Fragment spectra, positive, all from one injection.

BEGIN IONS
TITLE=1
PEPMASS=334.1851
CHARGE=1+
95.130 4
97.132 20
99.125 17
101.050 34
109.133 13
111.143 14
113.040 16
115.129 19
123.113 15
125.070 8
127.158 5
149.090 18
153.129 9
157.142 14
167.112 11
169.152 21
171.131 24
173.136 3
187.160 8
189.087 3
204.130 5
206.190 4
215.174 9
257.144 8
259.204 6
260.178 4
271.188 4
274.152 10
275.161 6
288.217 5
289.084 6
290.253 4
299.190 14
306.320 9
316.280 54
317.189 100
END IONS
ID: Composition C15H28NO7+; not identified further. A better scan would help confirm this. Some main peaks are unassigned, so the spectrum may be mixed. Eluted at 174 s.

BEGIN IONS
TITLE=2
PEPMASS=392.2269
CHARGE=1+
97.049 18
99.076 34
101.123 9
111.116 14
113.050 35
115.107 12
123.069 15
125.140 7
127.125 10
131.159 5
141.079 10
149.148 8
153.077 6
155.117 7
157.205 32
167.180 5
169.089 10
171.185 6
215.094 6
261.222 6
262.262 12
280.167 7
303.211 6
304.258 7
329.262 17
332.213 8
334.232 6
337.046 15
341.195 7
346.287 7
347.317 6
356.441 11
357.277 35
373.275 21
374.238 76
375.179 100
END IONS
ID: Ion formula probably C19H30N5O4+. A better scan would help confirm this. Some main peaks are unassigned, so the spectrum may be mixed. Eluted at 178 s.

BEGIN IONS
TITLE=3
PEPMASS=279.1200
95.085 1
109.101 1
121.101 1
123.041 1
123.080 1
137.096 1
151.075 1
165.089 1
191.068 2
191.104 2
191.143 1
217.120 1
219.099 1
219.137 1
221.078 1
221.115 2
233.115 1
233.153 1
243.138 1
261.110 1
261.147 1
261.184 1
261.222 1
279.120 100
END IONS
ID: Neutral losses: H2O to 261.110, CH2O2 to 233.115, C2H4O2 to 219.099. By mass alone: 151.075 C9H11O2+, 137.096 C9H13O+, 123.080 C8H11O+, 121.101 C9H13+, 109.101 C8H13+, 95.085 C7H11+. Eluted at 172 s.

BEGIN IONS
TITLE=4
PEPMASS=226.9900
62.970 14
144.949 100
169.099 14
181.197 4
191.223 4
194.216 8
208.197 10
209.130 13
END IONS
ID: Likely inorganic or metal-containing ion. A better scan would help confirm this. Estimated probability 0.78. Eluted at 165 s.

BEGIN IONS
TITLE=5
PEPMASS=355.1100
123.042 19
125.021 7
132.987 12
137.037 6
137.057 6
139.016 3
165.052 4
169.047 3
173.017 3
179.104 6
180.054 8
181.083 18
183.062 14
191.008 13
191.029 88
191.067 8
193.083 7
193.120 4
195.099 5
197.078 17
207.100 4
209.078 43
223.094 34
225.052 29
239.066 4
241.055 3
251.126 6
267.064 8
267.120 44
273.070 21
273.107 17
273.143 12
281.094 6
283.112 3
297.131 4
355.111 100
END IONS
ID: Tentative formulas, best first: C13H20N2NaO8+ 0.39. Eluted at 168 s.

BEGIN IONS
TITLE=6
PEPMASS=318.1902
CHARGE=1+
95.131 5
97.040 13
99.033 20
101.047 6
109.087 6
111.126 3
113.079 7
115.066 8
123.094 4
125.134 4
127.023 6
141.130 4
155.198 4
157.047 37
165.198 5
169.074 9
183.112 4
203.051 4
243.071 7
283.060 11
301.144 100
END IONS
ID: Composition C15H28NO6+; not identified further. A better scan would help confirm this. Some main peaks are unassigned, so the spectrum may be mixed. Eluted at 176 s.

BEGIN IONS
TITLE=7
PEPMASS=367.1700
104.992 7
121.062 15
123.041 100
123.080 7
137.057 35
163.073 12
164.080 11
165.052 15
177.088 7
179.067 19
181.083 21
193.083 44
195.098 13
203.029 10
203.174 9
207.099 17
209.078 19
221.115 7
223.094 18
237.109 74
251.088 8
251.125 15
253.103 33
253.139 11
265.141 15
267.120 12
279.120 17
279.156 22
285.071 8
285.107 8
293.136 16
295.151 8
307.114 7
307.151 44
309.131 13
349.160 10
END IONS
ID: Tentative formulas, best first: C17H28NaO7+ 0.28. By mass alone: 123.080 C8H11O+. Eluted at 171 s.

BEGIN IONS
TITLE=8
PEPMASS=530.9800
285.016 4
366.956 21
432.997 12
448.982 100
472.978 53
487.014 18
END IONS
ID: Likely inorganic or metal-containing ion. A better scan would help confirm this. Estimated probability 0.53. Eluted at 162 s.

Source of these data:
Acquired on: LTQ Velos ETD
Run type: pooled QC
Method: LC-MS/MS lipidomics, positive mode
Project: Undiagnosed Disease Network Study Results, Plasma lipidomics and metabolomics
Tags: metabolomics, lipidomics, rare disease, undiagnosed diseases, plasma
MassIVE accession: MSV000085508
